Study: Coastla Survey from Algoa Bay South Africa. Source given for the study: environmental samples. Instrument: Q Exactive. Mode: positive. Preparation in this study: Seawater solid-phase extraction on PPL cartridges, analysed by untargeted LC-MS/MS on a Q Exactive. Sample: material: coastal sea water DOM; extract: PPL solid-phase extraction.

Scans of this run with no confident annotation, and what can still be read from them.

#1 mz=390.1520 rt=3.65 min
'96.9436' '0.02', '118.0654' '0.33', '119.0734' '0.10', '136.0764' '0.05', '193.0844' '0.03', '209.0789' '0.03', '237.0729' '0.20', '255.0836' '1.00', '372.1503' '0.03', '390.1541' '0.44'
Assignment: Tentative composition C20H24NO7+. This scan alone may not settle the call. Much of the strong signal is not assigned to this ion.

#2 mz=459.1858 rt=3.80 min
'109.0652' '0.12' (C7H9O+), '125.0599' '0.13' (C7H9O2+), '137.0961' '0.08' (C9H13O+), '139.0389' '0.10' (C7H7O3+), '149.0963' '0.08' (C10H13O+), '151.0754' '0.10' (C9H11O2+), '153.0911' '0.11' (C9H13O2+), '165.0907' '0.15' (C10H13O2+), '177.0907' '0.09' (C11H13O2+), '179.1068' '0.07' (C11H15O2+), '183.0652' '0.08' (C9H11O4+), '191.1068' '0.12' (C12H15O2+), '193.0859' '0.14' (C11H13O3+), '203.1063' '0.08' (C13H15O2+), '207.1017' '0.07' (C12H15O3+), '209.0812' '0.08' (C11H13O4+), '217.0860' '0.12' (C13H13O3+), '219.1013' '0.11' (C13H15O3+), '235.0961' '0.14' (C13H15O4+), '261.1112' '0.12', '263.0916' '0.09' (C14H15O5+ (C7H16O6 lost)), '275.1281' '0.08' (C16H19O4+ (C5H12O7 lost)), '305.1015' '0.11', '319.1546' '0.07' (C18H23O5+ (C3H8O6 lost)), '323.1122' '0.16' (C16H19O7+ (C5H12O4 lost)), '341.1229' '1.00' (C16H21O8+ (C5H10O3 lost)), '351.1068' '0.13', '423.1645' '0.08' (C21H27O9+ (2 H2O lost))
Assignment: Tentative composition C21H31O11+.

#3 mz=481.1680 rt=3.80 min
'115.1315' '0.02', '145.8859' '0.02', '200.1226' '0.02', '289.1407' '0.02' (C15H22NaO4+ (C6H8O7 lost)), '355.0949' '0.02', '411.4247' '0.02', '445.1462' '0.11', '463.1574' '0.31' (C21H28NaO10+ (H2O lost)), '481.1673' '1.00' (C21H30NaO11+ precursor)
Assignment: Tentative composition C21H30NaO11+. This ion alone may not settle the call.
